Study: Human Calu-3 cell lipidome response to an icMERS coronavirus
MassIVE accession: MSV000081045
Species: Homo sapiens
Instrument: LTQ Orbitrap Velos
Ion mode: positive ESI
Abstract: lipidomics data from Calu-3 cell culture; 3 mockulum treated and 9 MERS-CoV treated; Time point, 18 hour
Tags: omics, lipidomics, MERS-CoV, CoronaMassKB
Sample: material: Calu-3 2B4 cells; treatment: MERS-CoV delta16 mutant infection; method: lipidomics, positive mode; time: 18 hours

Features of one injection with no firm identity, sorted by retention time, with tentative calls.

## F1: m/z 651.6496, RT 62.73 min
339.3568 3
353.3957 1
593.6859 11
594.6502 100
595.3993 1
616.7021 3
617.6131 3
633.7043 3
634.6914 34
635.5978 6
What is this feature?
Reads as inorganic or metal-containing ion. A better scan would help confirm this. Confidence 0.78.

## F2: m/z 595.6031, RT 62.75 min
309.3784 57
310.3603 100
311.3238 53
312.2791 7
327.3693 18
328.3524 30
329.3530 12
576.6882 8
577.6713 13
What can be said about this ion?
Tentative composition C38H77N2O2+. What was isolated is the M+2 isotope of that ion.

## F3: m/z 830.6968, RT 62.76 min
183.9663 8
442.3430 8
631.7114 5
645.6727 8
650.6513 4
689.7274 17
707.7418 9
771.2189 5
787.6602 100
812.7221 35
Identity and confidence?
Ion formula C48H97NO7P+; adduct and structure open. Class: Glycerophospholipids. A better scan would help confirm this. Confidence 0.91.
Assigned peaks: 787.6602 C46H92O7P+ loss of C2H5N; 631.7114 C45H91+; 442.3430 C25H49NO3P+

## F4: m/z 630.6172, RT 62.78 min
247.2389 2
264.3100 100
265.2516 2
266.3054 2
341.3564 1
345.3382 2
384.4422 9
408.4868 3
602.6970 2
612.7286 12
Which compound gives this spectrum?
Ion formula C42H80NO2+; adduct and structure open. A better scan would help confirm this. Much of the strong signal is not assigned to this ion.

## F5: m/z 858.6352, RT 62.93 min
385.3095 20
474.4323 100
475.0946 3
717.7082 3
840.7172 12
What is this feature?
Ion formula C51H89NO7P+; adduct and structure open. Class: Glycerophospholipids. A better scan would help confirm this. Confidence 0.96.
Assigned peaks: 474.4323 C31H56NO2+; 385.3095 C26H41O2+

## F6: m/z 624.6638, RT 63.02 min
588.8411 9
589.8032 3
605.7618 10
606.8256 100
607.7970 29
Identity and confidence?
Ion formula C41H86NO2+; adduct and structure open. A better scan would help confirm this.

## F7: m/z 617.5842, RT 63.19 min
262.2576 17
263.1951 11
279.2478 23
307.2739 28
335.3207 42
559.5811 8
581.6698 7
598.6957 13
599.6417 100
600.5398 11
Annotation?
Tentative composition C41H77O3+. A better scan would help confirm this. Much of the strong signal is not assigned to this ion.

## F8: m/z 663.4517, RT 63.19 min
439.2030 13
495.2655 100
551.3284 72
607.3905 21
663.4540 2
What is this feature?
Likely Tris(2,4-di-tert-butylphenyl)phosphate, CC(C)(C)c1ccc(OP(=O)(Oc2ccc(C(C)(C)C)cc2C(C)(C)C)Oc2ccc(C(C)(C)C)cc2C(C)(C)C)c(C(C)(C)C)c1 or a close isomer (C42H63O4P, [M+H]+). Class: Organic phosphoric acids and derivatives. Confidence 0.75.
Assigned peaks: 663.4540 C42H64O4P+ precursor; 607.3905 C38H56O4P+ loss of C4H8; 551.3284 C34H48O4P+; 495.2655 C30H40O4P+; 439.2030 C26H32O4P+
Candidates for C42H63O4P [M+H]+, with the chance of each: Tris(2,4-di-tert-butylphenyl)phosphate, CC(C)(C)c1ccc(OP(=O)(Oc2ccc(C(C)(C)C)cc2C(C)(C)C)Oc2ccc(C(C)(C)C)cc2C(C)(C)C)c(C(C)(C)C)c1 0.40; tris(3,5-ditert-butylphenyl) phosphate, CC(C)(C)c1cc(OP(=O)(Oc2cc(C(C)(C)C)cc(C(C)(C)C)c2)Oc2cc(C(C)(C)C)cc(C(C)(C)C)c2)cc(C(C)(C)C)c1 0.04; none of these 0.56
